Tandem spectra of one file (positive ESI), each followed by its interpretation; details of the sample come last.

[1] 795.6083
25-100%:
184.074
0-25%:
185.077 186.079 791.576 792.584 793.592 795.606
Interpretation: Tentatively the lipid PC O-38:5 (C46H84NO7P, [M+H]+). The selected precursor is its M+1 isotope peak. Retention time: 597 s.

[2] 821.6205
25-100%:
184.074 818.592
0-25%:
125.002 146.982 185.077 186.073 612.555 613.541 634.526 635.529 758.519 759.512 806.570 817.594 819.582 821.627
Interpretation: Tentatively the lipid SM 42:6;O3 (C47H85N2O7P, [M+H]+). This scan alone may not settle the call. Retention time: 637 s.

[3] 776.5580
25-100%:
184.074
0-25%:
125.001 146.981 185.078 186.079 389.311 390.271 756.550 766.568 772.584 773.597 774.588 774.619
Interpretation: Likely formula C45H78NO7P ([M+H]+, ion C45H79NO7P+). Retention time: 672 s.

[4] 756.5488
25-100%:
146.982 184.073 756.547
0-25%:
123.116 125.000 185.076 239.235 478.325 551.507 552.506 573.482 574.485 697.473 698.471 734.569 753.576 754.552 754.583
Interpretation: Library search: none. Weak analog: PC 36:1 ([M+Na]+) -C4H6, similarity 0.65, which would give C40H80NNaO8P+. No confident formula. Retention time: 674 s.

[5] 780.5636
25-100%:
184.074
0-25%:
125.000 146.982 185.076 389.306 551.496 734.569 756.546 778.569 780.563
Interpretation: Likely formula C44H78NO8P ([M+H]+, ion C44H79NO8P+). Retention time: 676 s.
Assigned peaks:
  389.306 C25H41O3+

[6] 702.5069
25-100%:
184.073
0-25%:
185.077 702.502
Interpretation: Likely the lipid PC 30:2 (C38H72NO8P, [M+H]+). Retention time: 687 s.

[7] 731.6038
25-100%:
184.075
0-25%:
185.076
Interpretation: The ion is C41H84N2O6P+. This scan alone may not settle the call. Retention time: 697 s.

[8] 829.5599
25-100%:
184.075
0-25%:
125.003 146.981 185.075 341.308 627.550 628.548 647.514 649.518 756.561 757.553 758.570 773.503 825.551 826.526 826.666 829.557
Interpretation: Tentatively the lipid PC 40:9 (C48H78NO8P, [M+H]+). The selected precursor is its M+1 isotope peak. Retention time: 706 s.

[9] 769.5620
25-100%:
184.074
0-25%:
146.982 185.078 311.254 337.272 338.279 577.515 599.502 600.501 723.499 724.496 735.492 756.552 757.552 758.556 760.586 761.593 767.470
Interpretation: Tentatively the lipid SM 36:1;O2 (C41H83N2O6P, [M+K]+). This ion alone may not settle the call. Retention time: 708 s.

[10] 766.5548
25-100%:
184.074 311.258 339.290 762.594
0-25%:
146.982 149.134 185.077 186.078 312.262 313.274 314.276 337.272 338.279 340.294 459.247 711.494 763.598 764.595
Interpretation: Likely formula C40H80NO10P ([M+H]+, ion C40H81NO10P+). Likely class: Glycerophospholipids. This scan alone may not settle the call. Retention time: 719 s.
Assigned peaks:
  339.290 C21H39O3+
  337.272 C21H37O3+
  313.274 C19H37O3+
  311.258 C19H35O3+

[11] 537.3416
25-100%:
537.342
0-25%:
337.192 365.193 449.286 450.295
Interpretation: Likely Butyryl trihexyl citrate, CCCCCCOC(=O)CC(CC(=O)OCCCCCC)(OC(=O)CCC)C(=O)OCCCCCC (C28H50O8, [M+Na]+). Likely class: Carboxylic acids and derivatives. Retention time: 720 s.
Structure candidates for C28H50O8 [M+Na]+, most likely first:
  77% Butyryl trihexyl citrate, CCCCCCOC(=O)CC(CC(=O)OCCCCCC)(OC(=O)CCC)C(=O)OCCCCCC
  4% CCCCCCOC(=O)CC(CC(=O)OC(=O)CCC)(OCCCCCC)C(=O)OCCCCCC
  19% something else
Assigned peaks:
  537.342 precursor
  365.193 C18H30NaO6+

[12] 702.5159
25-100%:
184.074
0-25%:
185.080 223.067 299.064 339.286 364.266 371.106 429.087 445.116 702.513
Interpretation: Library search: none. Candidate ion formulas, none certain: C38H72NO10+, score 0.16. Retention time: 720 s.

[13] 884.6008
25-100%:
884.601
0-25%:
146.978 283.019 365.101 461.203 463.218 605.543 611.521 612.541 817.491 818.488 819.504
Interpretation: Tentatively the lipid Hex2Cer 34:1;O2 (C46H87NO13, [M+Na]+). This scan alone may not settle the call. Retention time: 722 s.
Assigned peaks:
  884.601 precursor
  605.543 C37H74NaO4+

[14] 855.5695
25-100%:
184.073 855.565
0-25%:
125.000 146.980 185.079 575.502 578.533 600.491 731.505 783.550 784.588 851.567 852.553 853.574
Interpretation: Likely the lipid PC 42:10 (C50H80NO8P, [M+H]+). The selected precursor is its M+1 isotope peak. Retention time: 726 s.

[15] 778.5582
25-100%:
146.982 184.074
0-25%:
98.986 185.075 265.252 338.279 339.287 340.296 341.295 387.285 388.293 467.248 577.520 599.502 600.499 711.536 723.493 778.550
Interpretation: Tentatively the lipid PS 35:0 (C41H80NO10P, [M+H]+). This scan alone may not settle the call. Retention time: 727 s.
Assigned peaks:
  778.550 precursor
  600.499 C38H66NO4+
  599.502 C39H67O4+
  577.520 C37H69O4+
  339.287 C21H39O3+
  338.279 C17H41NO3P+
  265.252 C18H33O+

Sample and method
Sample origin: Homo sapiens
Mass spectrometer: maXis
Material: lung tissue
Clinical group: cystic fibrosis
Extract: ethyl acetate:methanol:water 2:2:1
Dataset: Cystic Fibrosis Human lung tissue
Keywords: cystic fibrosis, human tissue, lung
